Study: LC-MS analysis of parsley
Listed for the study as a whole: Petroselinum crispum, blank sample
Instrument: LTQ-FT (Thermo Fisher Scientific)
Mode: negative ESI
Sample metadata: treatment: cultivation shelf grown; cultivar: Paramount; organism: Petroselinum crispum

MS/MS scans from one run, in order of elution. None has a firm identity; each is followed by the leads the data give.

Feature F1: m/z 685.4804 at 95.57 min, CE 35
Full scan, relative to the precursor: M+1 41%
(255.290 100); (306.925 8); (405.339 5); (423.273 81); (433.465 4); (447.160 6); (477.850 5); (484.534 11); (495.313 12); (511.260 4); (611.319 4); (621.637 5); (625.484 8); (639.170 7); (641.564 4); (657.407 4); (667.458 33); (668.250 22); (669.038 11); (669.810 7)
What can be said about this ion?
Tentative composition C38H70O8P-. This scan alone may not settle the call. Much of the strong signal is not assigned to this ion.

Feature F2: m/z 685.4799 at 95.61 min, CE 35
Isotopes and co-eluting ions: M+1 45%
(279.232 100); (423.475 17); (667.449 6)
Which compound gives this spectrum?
[M-H]- of C38H71O8P; probably CCCCCC=CCC=CCCCCCCCC(=O)OC(COC(=O)CCCCCCCCCCCCCCC)COP(=O)(O)OC or a near isomer.
Annotated peaks: 279.232 C18H31O2-
Ranked candidates for C38H71O8P [M-H]-: CCCCCC=CCC=CCCCCCCCC(=O)OC(COC(=O)CCCCCCCCCCCCCCC)COP(=O)(O)OC: 0.07; not listed: 0.93

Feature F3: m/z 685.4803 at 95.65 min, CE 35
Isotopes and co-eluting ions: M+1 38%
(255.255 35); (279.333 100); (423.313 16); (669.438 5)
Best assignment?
Tentative composition C38H70O8P-. This scan alone may not settle the call. Much of the strong signal is not assigned to this ion.

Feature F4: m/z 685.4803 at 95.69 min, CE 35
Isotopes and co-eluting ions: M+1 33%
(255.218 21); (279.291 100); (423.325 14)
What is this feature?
Tentative composition C38H70O8P-. This scan alone may not settle the call. Much of the strong signal is not assigned to this ion.

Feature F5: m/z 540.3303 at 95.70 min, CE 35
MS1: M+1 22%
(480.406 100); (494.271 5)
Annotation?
Tentative composition C25H51NO9P-. This scan alone may not settle the call. Much of the strong signal is not assigned to this ion.

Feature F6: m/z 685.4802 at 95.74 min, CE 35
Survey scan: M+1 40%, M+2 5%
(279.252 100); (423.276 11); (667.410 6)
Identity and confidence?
Tentative composition C38H70O8P-. This scan alone may not settle the call. Much of the strong signal is not assigned to this ion.

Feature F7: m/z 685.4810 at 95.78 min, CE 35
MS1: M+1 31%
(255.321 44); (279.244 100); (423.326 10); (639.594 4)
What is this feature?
Tentative composition C38H70O8P-. This scan alone may not settle the call.

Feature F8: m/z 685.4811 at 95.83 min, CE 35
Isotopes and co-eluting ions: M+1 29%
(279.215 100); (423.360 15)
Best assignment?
Tentative composition C38H70O8P-. This scan alone may not settle the call.
